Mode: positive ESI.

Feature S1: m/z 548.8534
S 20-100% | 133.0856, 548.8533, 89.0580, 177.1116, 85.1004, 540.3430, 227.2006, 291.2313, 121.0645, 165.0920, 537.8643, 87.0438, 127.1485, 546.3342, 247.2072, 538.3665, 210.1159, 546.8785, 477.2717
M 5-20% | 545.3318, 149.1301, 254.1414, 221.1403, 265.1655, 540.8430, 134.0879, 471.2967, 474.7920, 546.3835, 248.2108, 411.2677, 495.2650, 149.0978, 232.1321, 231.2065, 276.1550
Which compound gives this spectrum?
Low-mass fragments fit 127.1485 C9H19+, 87.0438 C4H7O2+, 85.1004 C6H13+. No formula scored well. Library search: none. It comes off at 6.4 min.

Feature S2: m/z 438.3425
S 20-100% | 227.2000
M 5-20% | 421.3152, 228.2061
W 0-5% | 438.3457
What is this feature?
Likely CCCCCCCCCCCC(=O)OCCOCCOCCOCCOCCO or a close isomer (C22H44O7, [M+NH4]+). It comes off at 6.4 min.
Annotated peaks: 227.2000 C14H27O2+ | 421.3152 C22H45O7+ loss of NH3 | 438.3457 C22H48NO7+ precursor
Candidates for C22H44O7 [M+NH4]+, with the chance of each: CCCCCCCCCCCC(=O)OCCOCCOCCOCCOCCO: 75% | not listed: 25%

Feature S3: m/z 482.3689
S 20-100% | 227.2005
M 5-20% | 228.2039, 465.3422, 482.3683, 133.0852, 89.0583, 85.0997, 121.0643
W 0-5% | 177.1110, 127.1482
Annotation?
Likely CCCCCCCCCCCC(=O)OCCOCCOCCOCCOCCOCCO or a close isomer (C24H48O8, [M+NH4]+). Class: Fatty Acyls. It comes off at 6.4 min.
Annotated peaks: 121.0643 C8H9O+ | 133.0852 C6H13O3+ | 227.2005 C14H27O2+ | 465.3422 C24H49O8+ loss of NH3 | 482.3683 C24H52NO8+ precursor
Candidates for C24H48O8 [M+NH4]+, with the chance of each: CCCCCCCCCCCC(=O)OCCOCCOCCOCCOCCOCCO: 75% | not listed: 25%

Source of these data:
Organism: Homo sapiens
Acquired on: maXis
Study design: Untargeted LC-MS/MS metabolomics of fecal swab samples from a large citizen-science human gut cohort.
Material: feces
Extract: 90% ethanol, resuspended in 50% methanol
Data set: AmericanGut3K dataset
Keywords: Fecal
